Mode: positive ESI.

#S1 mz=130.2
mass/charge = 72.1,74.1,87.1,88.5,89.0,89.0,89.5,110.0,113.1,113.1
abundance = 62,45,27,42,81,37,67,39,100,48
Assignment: Ion formula probably C8H20N+. This spectrum alone may not be enough to confirm it.

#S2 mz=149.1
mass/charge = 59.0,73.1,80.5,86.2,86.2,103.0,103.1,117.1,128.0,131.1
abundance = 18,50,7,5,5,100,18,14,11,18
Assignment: Ion formula probably C7H17O3+. This spectrum alone may not be enough to confirm it.

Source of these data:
Instrument: LTQ Orbitrap Discovery (Thermo Scientific)
Run type: standard
Material: standard: Creatinine
Project: MetaboLights MTBLS20 - GNPS Annotation of the human adult urinary metabolome and metabolite identification using ultra high performance liquid chromatography coupled to a LTQ-Orbitrap mass spectrometer
Repository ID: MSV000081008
